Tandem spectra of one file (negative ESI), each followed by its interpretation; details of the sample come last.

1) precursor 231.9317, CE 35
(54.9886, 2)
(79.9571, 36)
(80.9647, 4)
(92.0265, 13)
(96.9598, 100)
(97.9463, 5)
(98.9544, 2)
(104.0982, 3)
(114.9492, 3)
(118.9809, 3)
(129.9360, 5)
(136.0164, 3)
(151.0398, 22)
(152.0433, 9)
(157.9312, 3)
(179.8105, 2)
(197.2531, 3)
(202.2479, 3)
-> Likely inorganic or metal-containing ion. This scan alone may not settle the call. The spectrum may be mixed. It comes off at 524 s.

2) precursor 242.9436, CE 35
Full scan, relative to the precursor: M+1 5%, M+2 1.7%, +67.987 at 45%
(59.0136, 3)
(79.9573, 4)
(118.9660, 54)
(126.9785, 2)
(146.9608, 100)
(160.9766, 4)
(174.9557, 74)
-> Likely inorganic or metal-containing ion. This scan alone may not settle the call. It comes off at 525 s.

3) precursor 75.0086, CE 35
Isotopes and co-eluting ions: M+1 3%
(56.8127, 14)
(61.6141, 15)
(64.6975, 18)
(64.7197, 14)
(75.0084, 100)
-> Ion formula C2H3O3-; adduct and structure open. Possibly formed in the source. It comes off at 526 s.

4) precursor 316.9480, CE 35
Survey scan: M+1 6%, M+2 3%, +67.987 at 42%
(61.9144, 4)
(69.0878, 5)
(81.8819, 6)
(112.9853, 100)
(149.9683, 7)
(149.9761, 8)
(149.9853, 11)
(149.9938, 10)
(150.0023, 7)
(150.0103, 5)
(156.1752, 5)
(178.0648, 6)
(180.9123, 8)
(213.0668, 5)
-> Likely inorganic or metal-containing ion. It comes off at 526 s.

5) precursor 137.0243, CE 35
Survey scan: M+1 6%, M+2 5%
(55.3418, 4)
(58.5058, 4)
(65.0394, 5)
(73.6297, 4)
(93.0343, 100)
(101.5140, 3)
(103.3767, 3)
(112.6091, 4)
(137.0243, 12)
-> C7H5O3-; most likely C7H6O3 as [M-H]-. No structure assigned. It comes off at 528 s.
Annotated peaks: 65.0394 C5H5- (loss of C2O3); 93.0343 C6H5O- (loss of CO2); 137.0243 precursor
Possible structures for C7H6O3 [M-H]- (probability): 0.39 Salicylic acid, O=C(O)c1ccccc1O; 0.13 4-Hydroxybenzoic acid, O=C(O)c1ccc(O)cc1; 0.04 5-oxocyclohexa-1,3-diene-1-carboxylic acid, O=C1C=CC=C(C(=O)O)C1; 0.44 something else

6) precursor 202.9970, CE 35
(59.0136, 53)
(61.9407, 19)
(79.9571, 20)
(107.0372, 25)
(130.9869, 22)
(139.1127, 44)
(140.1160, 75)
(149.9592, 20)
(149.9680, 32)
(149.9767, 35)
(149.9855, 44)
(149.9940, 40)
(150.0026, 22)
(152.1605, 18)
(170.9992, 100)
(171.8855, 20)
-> No confident match or formula. The spectrum may be mixed. It comes off at 528 s.

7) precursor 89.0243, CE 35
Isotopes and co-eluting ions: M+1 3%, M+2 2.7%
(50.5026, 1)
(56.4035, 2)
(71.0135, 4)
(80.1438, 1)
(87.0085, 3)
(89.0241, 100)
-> C3H5O3-; most likely C3H6O3 as [M-H]-. No structure assigned. It comes off at 529 s.

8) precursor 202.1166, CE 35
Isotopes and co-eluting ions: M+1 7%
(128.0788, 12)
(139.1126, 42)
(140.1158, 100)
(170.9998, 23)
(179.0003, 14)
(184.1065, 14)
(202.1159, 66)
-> Ion formula C10H17O4-; adduct and structure open. The selected precursor is its M+1 isotope peak. It comes off at 530 s.

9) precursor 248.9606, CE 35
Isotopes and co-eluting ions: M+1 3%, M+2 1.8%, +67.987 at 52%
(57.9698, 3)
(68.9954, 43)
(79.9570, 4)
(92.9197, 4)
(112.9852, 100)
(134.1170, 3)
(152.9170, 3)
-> Likely inorganic or metal-containing ion. It comes off at 531 s.

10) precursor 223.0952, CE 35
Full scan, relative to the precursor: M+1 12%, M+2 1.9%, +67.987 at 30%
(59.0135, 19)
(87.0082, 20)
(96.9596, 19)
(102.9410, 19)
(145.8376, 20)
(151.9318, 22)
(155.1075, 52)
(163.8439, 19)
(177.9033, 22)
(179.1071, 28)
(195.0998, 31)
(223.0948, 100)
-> Ion formula C10H16NaO4-; adduct and structure open. This ion alone may not settle the call. It comes off at 532 s.

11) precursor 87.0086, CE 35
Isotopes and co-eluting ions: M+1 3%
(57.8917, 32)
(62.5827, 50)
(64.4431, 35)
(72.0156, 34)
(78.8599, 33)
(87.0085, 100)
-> Ion formula C3H3O3-; adduct and structure open. Possibly formed in the source. Much of the strong signal is not assigned to this ion. It comes off at 532 s.

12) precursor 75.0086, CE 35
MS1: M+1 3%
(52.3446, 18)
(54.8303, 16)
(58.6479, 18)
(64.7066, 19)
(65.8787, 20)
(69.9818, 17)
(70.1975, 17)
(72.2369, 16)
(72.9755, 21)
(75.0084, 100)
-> Ion formula C2H3O3-; adduct and structure open. Possibly formed in the source. Much of the strong signal is not assigned to this ion. It comes off at 532 s.

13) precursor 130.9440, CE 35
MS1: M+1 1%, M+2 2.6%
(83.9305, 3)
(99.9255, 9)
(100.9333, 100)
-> Likely inorganic or metal-containing ion. It comes off at 532 s.

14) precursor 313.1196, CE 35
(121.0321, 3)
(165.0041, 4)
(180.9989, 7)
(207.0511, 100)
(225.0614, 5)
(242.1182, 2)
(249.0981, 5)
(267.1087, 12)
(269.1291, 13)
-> Best ion formula, uncertain: C17H17N2O4-. This scan alone may not settle the call. Much of the strong signal is not assigned to this ion. The spectrum may be mixed. It comes off at 533 s.

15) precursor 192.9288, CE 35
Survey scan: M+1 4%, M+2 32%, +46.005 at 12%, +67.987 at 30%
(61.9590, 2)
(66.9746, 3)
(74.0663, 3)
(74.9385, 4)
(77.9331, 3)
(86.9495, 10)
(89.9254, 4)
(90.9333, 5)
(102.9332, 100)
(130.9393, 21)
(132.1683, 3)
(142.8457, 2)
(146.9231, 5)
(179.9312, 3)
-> Likely inorganic or metal-containing ion. It comes off at 533 s.

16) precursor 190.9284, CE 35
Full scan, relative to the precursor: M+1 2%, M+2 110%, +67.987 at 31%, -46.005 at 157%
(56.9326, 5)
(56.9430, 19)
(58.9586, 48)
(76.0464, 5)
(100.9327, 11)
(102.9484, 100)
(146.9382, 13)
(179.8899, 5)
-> Likely inorganic or metal-containing ion. It comes off at 533 s.

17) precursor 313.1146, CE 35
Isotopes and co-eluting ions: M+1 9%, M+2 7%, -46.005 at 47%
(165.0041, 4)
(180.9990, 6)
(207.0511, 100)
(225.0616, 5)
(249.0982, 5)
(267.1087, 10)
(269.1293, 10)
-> Mass differences fit CH2O2 to 267.1087. Ranked ion formulas (unconfirmed): C12H25O5S2- 0.32. It comes off at 534 s.

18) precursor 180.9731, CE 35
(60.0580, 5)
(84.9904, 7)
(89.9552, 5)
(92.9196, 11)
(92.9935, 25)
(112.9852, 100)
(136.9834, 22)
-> Likely Trifluoroacetic acid, O=C(O)C(F)(F)F (C2HF3O2, [M-H+HCOONa]-). This ion alone may not settle the call. The spectrum may be mixed. It comes off at 535 s.
Annotated peaks: 84.9904 CF3O- (loss of C2HNaO3); 112.9852 C2F3O2- (loss of CHNaO2); 136.9834 C2HF3NaO2- (loss of CO2)

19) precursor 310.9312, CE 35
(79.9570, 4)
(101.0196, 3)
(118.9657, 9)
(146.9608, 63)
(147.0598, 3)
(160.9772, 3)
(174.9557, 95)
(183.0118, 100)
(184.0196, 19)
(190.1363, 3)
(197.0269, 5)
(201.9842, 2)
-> Likely inorganic or metal-containing ion. The spectrum may be mixed. It comes off at 535 s.

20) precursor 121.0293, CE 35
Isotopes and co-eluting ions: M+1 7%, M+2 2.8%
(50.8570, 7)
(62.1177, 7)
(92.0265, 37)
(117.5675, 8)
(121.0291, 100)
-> C7H5O2-; most likely C7H6O2 as [M-H]-. No structure assigned. This scan alone may not settle the call. It comes off at 535 s.
Annotated peaks: 92.0265 C6H4O-•; 121.0291 precursor
Possible structures for C7H6O2 [M-H]- (probability): 0.43 4-hydroxybenzaldehyde, O=Cc1ccc(O)cc1; 0.16 3-Hydroxybenzaldehyde, O=Cc1cccc(O)c1; 0.07 2-Hydroxybenzaldehyde, O=Cc1ccccc1O; 0.34 something else

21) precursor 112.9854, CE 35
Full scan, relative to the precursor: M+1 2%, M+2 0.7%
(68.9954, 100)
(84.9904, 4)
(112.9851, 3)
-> Likely Trifluoroacetic acid, O=C(O)C(F)(F)F (C2HF3O2, [M-H]-). Class: Carboxylic acids and derivatives. It comes off at 536 s.
Annotated peaks: 68.9954 CF3- (loss of CO2); 112.9851 precursor
Possible structures for C2HF3O2 [M-H]- (probability): 0.81 Trifluoroacetic acid, O=C(O)C(F)(F)F; 0.19 something else

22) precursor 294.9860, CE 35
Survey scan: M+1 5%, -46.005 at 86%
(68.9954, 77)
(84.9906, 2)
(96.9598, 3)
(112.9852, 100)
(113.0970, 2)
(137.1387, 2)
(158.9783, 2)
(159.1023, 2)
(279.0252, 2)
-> Likely inorganic or metal-containing ion. It comes off at 537 s.

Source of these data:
Species: Homo sapiens
Mass spectrometer: Thermo Fusion Tribrid Orbitrap
Treatment: none (non-IBD control)
Clinical group: non-IBD control
Material: colon biopsy
Run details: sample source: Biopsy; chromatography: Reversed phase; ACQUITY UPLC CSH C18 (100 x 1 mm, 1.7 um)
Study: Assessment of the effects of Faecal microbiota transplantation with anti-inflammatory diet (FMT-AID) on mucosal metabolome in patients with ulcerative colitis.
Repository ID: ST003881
